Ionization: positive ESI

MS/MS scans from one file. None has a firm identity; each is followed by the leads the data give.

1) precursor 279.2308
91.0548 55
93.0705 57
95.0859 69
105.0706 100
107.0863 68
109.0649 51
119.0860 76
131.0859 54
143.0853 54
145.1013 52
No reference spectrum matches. No formula scored well. Low-mass fragments fit 119.0860 C9H11+, 107.0863 C8H11+, 105.0706 C8H9+, 95.0859 C7H11+, 93.0705 C7H9+, 91.0548 C7H7+. Possible markers: 91.0548 (benzyl or tropylium).

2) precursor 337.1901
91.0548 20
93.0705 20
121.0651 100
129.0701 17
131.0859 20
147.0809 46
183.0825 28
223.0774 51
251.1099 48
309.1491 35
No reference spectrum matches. No formula scored well. Low-mass fragments fit 131.0859 C10H11+, 129.0701 C10H9+, 93.0705 C7H9+, 91.0548 C7H7+. Possible markers: 91.0548 (benzyl or tropylium).

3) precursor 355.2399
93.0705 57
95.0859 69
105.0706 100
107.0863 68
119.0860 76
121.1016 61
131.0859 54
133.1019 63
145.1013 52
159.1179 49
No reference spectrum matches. Formula candidates: C22H31N2O2+ (score 0.28, explains 100%). Low-mass fragments fit 159.1179 C12H15+, 145.1013 C11H13+, 133.1019 C10H13+, 131.0859 C10H11+, 121.1016 C9H13+, 119.0860 C9H11+, 107.0863 C8H11+, 105.0706 C8H9+, 95.0859 C7H11+, 93.0705 C7H9+.
